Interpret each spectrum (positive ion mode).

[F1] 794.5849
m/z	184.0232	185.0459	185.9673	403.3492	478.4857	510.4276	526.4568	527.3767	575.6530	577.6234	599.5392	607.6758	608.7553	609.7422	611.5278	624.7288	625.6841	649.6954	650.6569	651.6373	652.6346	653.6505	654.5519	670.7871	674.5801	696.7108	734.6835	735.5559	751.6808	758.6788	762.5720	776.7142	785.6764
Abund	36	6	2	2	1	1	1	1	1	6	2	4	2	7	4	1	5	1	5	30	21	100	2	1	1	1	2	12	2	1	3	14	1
Best ion formula, uncertain: C42H85NO10P+. Much of the strong signal is not assigned to this ion. RT 49.9 min.

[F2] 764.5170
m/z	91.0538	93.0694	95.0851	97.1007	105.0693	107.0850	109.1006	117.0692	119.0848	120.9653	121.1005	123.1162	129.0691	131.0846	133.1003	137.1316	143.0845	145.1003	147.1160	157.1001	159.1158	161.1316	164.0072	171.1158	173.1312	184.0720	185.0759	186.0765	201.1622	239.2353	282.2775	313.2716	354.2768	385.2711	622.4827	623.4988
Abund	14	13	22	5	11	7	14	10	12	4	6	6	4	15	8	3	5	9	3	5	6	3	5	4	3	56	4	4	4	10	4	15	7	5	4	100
ann	C7H7+	C7H9+	C7H11+	C7H13+	C8H9+	C8H11+	C8H13+	C9H9+	C9H11+	-	C9H13+	C9H15+	C10H9+	C10H11+	C10H13+	-	C11H11+	C11H13+	-	C12H13+	C12H15+	-	-	-	-	C5H15NO4P+	-	-	C15H21+	C16H31O+	C18H36NO+	C19H37O3+	-	-	C40H64NO4+	-
Ion formula C43H75NO8P+; adduct and structure open. (p = 1.00). RT 50.4 min.

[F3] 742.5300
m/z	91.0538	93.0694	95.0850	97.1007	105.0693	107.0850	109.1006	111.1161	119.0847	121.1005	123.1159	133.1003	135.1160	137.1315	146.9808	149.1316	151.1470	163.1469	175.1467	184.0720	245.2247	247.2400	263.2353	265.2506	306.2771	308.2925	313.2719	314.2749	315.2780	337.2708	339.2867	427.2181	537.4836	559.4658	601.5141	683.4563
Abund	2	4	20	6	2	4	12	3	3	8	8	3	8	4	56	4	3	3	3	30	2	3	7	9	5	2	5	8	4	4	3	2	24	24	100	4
ann	-	C7H9+	C7H11+	C7H13+	-	-	C8H13+	-	-	C9H13+	C9H15+	-	C10H15+	-	-	C11H17+	-	-	-	C5H15NO4P+	-	-	C18H31O+	C18H33O+	C20H36NO+	-	C19H37O3+	-	-	-	-	-	C34H65O4+	-	C39H69O4+	-
Ion formula C41H77NO8P+; adduct and structure open. Class: Glycerophospholipids. A better scan would help confirm this. (p = 0.90). RT 51.2 min.

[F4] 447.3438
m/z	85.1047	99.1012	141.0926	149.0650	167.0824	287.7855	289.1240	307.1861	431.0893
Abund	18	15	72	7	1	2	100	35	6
Best ion formula, uncertain: C28H47O4+. Much of the strong signal is not assigned to this ion. RT 51.6 min.

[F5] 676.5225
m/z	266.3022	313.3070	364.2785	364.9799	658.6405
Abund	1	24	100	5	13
Best ion formula, uncertain: C37H75NO7P+. RT 55.5 min.

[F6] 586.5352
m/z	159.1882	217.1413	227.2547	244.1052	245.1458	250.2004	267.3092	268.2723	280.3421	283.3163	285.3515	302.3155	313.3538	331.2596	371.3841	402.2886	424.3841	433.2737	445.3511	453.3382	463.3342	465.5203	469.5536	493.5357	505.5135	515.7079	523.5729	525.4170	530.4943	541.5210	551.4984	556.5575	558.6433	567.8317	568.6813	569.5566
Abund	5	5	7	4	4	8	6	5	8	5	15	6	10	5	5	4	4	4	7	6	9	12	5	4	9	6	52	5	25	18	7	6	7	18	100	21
Best ion formula, uncertain: C35H72NO5+. RT 55.8 min.

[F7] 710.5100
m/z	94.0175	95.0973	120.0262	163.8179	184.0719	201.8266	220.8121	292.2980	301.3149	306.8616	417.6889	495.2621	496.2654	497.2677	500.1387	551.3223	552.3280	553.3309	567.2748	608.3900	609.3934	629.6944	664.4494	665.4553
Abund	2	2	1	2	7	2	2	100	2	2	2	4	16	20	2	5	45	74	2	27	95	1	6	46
Mass differences fit C2H7N to 665.4553. Tentative formulas, best first: C47H68NO4+ (score 0.32, explains 56%). RT 56.0 min.

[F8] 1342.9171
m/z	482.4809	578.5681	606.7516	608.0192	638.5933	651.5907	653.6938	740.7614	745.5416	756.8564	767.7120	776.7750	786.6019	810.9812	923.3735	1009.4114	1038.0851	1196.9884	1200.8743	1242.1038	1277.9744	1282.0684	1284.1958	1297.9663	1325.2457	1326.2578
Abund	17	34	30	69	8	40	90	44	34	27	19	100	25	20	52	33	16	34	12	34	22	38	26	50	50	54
Best ion formula, uncertain: C84H130NO8P2+. Another ion of the same compound would help confirm this. Much of the strong signal is not assigned to this ion. RT 56.2 min.

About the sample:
Organism or sample type: Mus musculus
Mass spectrometer: LTQ Orbitrap Velos
Sample: time: 7 days; method: lipidomics LC-MS/MS positive mode, LTQ Orbitrap Velos; material: lung
Data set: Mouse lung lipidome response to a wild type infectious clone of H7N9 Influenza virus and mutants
